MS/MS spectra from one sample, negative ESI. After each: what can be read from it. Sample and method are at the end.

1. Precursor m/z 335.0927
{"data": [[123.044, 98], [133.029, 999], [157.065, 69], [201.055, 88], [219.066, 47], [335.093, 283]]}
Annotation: C20H15O5-; most likely C20H16O5 as [M-H]-. No structure assigned. CE 27.5.

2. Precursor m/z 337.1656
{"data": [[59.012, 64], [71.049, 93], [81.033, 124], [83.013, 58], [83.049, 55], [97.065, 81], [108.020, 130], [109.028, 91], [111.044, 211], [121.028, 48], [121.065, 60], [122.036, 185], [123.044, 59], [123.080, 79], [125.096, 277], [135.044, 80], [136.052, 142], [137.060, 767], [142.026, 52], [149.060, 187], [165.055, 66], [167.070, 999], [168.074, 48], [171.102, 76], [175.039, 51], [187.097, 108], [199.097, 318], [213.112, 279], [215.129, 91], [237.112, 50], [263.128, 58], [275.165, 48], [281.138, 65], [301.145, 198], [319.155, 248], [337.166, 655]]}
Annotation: C18H25O6-; most likely C18H26O6 as [M-H]-. No structure assigned. CE 27.5.

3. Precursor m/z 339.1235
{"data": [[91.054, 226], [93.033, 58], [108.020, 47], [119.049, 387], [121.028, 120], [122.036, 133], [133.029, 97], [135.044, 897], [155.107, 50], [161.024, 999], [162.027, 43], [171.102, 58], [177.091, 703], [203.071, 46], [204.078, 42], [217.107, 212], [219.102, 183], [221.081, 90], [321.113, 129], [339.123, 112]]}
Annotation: Composition C20H19O5-; not identified further. CE 27.5.

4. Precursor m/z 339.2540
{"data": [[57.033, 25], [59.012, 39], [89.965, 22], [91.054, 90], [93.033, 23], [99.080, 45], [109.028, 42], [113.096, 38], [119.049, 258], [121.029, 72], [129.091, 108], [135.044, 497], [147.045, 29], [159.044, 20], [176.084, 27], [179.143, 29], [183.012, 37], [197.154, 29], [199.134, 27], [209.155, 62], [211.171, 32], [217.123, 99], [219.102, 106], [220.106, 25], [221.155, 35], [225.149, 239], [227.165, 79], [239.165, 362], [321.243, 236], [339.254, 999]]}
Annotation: C20H35O4-; most likely C20H36O4 as [M-H]-. No structure assigned. CE 27.5.

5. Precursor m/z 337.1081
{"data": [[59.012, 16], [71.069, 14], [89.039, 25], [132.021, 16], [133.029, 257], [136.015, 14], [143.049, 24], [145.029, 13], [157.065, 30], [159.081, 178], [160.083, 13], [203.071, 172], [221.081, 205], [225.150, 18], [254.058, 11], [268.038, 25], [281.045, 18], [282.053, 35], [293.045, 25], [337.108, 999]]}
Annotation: Composition C20H17O5-; not identified further. CE 27.5.

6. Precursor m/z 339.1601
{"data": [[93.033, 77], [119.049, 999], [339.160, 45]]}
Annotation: Tentative composition C21H23O4-. CE 27.5.

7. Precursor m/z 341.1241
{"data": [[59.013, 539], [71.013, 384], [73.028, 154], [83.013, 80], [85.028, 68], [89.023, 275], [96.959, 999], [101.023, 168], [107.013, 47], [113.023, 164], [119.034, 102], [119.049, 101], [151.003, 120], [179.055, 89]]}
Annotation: Tentative composition C16H21O8-. The call may need more than this one scan. CE 27.5.

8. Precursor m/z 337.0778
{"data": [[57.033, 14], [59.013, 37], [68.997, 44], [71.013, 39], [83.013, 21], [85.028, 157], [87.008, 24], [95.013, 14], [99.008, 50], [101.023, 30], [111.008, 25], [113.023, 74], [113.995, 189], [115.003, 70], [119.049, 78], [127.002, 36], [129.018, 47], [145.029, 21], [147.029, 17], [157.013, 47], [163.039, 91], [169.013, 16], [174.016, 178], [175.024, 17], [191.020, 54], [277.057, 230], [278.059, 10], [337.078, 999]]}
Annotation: Losses from the precursor: C2H4O2 to 277.057, C6H10O4 to 191.020. CE 27.5.

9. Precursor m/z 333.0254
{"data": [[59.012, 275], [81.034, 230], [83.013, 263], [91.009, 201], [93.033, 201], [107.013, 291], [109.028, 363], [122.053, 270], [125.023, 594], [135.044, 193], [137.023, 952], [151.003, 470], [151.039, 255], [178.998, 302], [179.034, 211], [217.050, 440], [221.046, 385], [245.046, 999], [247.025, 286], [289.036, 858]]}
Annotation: Losses from the precursor: CO2 to 289.036, C3H2O3 to 247.025. CE 27.5.

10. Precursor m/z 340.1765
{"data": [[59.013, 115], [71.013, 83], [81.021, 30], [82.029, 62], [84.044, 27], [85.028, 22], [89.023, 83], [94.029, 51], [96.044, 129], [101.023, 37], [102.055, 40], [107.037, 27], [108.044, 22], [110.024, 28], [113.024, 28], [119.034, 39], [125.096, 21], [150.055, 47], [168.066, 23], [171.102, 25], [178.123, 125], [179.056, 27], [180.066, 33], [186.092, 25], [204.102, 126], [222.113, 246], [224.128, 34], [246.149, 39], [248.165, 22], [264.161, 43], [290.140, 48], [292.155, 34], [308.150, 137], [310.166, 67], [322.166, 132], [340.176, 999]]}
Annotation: Losses from the precursor: H2O to 322.166, CH2O to 310.166, CH4O to 308.150, C6H10O5 to 178.123. Small ions: 107.037 C4H3N4-. CE 27.5.

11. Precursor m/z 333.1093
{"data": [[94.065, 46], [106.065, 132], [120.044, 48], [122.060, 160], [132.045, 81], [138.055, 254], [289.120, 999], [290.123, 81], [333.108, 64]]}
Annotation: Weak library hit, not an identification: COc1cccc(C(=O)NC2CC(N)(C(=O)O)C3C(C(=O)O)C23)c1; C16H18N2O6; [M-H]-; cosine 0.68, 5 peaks. Losses from the precursor: CO2 to 289.120. CE 27.5.

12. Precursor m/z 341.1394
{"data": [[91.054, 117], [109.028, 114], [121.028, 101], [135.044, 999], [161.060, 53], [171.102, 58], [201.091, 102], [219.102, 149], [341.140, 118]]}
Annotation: C20H21O5-; most likely C20H22O5 as [M-H]-. No structure assigned. CE 27.5.

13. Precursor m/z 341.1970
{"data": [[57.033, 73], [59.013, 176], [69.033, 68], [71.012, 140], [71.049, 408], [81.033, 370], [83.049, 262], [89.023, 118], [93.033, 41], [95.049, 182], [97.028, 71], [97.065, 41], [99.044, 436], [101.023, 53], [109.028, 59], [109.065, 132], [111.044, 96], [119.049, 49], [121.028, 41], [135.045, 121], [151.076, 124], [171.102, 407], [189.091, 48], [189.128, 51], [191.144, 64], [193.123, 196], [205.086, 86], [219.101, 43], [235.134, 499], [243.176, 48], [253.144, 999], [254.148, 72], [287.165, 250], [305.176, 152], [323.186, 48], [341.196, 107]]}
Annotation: Losses from the precursor: 2 H2O to 305.176, 3 H2O to 287.165. CE 27.5.

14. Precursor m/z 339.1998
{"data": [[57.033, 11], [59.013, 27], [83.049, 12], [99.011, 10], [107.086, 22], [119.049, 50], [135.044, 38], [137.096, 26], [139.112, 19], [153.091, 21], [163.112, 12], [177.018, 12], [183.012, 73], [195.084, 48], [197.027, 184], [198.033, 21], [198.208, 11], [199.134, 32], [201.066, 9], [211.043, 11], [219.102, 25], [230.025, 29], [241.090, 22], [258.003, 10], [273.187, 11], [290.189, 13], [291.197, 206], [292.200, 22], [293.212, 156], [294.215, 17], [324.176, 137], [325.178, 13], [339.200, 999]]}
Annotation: C19H31O3S-; most likely C19H32O3S as [M-H]-. No structure assigned. (p = 0.80). CE 27.5.
Annotated peaks: 137.096 C9H13O-; 163.112 C11H15O-; 183.012 C8H7O3S-; 197.027 C9H9O3S-; 199.134 C11H19O3-; 219.102 C13H15O3-; 241.090 C12H17O3S- loss of C7H14; 273.187 C18H25O2- loss of CH6OS; 291.197 C18H27O3- loss of CH4S; 293.212 C18H29O3- loss of CH2S; 324.176 C18H28O3S-•; 339.200 precursor
Possible structures for C19H32O3S [M-H]- (probability): 4-tridecylbenzenesulfonic acid, CCCCCCCCCCCCCc1ccc(S(=O)(=O)O)cc1 17%; 4-dodecan-2-yl-3-methylbenzenesulfonic acid, CCCCCCCCCCC(C)c1ccc(S(=O)(=O)O)cc1C 7%; 3-tridecylbenzenesulfonic acid, CCCCCCCCCCCCCc1cccc(S(=O)(=O)O)c1 3%; something else 73%

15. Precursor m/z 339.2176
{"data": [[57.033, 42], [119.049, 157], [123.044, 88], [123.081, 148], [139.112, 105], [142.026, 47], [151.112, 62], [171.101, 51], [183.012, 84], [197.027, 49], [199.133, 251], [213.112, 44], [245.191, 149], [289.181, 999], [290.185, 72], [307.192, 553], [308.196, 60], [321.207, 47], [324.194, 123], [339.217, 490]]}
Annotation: Formula candidates: C19H31O5- 0.93. Top candidate: [M-H]- of C19H32O5. If C19H31O5-: main product ions: 321.207 C19H29O4-, 307.192 C18H27O4-, 289.181 C18H25O3-, 245.191 C17H25O-. Losses from the precursor: CH4O to 307.192. CE 27.5.

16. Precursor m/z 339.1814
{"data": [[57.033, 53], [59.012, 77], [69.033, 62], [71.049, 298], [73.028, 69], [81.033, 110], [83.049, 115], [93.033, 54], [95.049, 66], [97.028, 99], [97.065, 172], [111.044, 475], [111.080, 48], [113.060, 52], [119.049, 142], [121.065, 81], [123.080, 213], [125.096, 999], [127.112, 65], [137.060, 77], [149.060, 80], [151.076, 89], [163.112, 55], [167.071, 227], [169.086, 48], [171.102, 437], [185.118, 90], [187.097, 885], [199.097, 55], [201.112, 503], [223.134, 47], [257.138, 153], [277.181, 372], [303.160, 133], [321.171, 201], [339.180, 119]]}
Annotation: C18H27O6-; most likely C18H28O6 as [M-H]-. No structure assigned. CE 27.5.

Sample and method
Organism listed for the study: Artocarpus heterophyllus
Acquired on: Q Exactive
Study: Reference metabolome of Artocarpus heterophyllus, several tissues, redundant spectra removed
